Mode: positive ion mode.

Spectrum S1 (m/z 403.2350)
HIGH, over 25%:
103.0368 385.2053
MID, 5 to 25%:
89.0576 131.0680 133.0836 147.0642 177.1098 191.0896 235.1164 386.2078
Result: Likely magnesium adduct ion: MgC14H36N4O6Na+. (p = 0.73). It comes off at 2.5 min.

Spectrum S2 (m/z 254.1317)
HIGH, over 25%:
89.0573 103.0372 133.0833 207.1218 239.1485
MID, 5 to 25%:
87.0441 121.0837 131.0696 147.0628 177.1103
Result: Unassigned. It comes off at 1.8 min.

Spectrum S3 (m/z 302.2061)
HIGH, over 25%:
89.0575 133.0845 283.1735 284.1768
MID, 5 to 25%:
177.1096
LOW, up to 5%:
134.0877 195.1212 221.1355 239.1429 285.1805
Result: Likely magnesium adduct ion: MgC16H31O2Na+. (p = 0.53). It comes off at 2.2 min.

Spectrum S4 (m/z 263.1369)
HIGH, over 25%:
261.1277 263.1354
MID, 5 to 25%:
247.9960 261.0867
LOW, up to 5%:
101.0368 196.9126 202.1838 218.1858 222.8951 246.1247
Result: Tentative composition C12H20N2NaO3+. Another ion of the same compound would help confirm this. It comes off at 1.8 min.

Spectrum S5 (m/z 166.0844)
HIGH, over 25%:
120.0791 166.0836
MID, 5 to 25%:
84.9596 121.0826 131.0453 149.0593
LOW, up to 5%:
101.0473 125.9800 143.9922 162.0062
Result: Losses from the precursor: CH2O2 to 120.0791. Ranked ion formulas (unconfirmed): C7H13NNaO2+ 0.18. It comes off at 0.6 min.

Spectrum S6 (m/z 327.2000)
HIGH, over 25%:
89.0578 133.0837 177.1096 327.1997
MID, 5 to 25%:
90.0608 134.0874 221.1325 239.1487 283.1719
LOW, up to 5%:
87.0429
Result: Tentative composition C14H31O8+. This scan alone may not settle the call. Much of the strong signal is not assigned to this ion. It comes off at 2.4 min.

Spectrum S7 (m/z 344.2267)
HIGH, over 25%:
89.0576 133.0839 327.1999 [C14H31O8+ loss of NH3]
MID, 5 to 25%:
177.1096 328.2022 344.2270 [C14H34NO8+ (precursor)]
LOW, up to 5%:
221.1368 239.1476 283.1732 329.2030
Result: Likely heptaethylene glycol, OCCOCCOCCOCCOCCOCCOCCO (C14H30O8, [M+NH4]+). Class: Organooxygen compounds. This scan alone may not settle the call. (p = 0.89). It comes off at 2.3 min.
Structure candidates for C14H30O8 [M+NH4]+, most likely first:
heptaethylene glycol, OCCOCCOCCOCCOCCOCCOCCO 0.89
none of these 0.11

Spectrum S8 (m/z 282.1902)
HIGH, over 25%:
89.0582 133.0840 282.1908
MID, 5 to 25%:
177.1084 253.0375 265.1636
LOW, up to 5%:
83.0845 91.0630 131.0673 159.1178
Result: Tentative composition C12H28NO6+. It comes off at 2.4 min.

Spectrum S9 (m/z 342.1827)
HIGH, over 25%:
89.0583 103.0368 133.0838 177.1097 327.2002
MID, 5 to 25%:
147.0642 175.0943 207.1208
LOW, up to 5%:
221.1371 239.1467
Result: Likely magnesium adduct ion: MgC18H28N3S+. (p = 0.64). It comes off at 2.4 min.

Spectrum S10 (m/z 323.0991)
HIGH, over 25%:
251.0772 [C8H16N2O5P+ loss of C3H4O2] 277.0941 [C10H18N2O5P+ loss of CH2O2]
MID, 5 to 25%:
100.0667 154.1165 163.0265 [C4H8N2O3P+ loss of C7H12O4] 207.0518 [C6H12N2O4P+ loss of C5H8O3] 233.0682 [C8H14N2O4P+ loss of C3H6O3] 275.9070 278.0820 295.0608
Result: Likely formula C11H19N2O7P ([M+H]+, ion C11H20N2O7P+). (p = 0.75). It comes off at 1.8 min.
Structure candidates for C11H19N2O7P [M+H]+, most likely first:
CC(C)(C)c1onc(OCP(=O)(O)O)c1CC(N)C(=O)O 0.44
CCCCc1onc(OCP(=O)(O)O)c1CC(N)C(=O)O 0.04
none of these 0.52

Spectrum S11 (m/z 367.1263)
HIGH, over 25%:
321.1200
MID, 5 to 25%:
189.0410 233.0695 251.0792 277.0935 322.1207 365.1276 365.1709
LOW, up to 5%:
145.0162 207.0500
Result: Tentative composition C20H19N2O5+. This scan alone may not settle the call. It comes off at 2.1 min.

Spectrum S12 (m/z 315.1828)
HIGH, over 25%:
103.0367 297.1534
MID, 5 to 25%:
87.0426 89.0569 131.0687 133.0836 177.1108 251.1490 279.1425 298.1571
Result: Likely magnesium adduct ion: MgC15H31O3S+. (p = 0.50). It comes off at 2.2 min.

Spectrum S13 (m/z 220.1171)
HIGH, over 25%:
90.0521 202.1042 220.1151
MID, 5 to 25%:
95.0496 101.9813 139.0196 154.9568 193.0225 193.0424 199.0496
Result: Unknown. It comes off at 0.8 min.

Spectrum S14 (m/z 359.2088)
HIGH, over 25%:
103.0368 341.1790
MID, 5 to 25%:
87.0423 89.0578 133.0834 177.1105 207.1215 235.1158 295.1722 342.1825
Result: Likely magnesium adduct ion: MgC17H35O4S+. (p = 0.81). It comes off at 2.4 min.

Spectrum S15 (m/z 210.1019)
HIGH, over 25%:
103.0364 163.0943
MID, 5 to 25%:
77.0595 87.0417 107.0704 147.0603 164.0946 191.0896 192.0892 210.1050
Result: Fragments with one fitting formula: 77.0595 C3H9O2+. It comes off at 0.9 min.

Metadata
Organism: Homo sapiens
Instrument: maXis
Study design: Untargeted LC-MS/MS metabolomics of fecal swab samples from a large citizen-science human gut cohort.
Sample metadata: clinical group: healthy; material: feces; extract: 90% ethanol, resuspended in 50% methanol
Title: AmericanGut3K dataset
Tags: Fecal
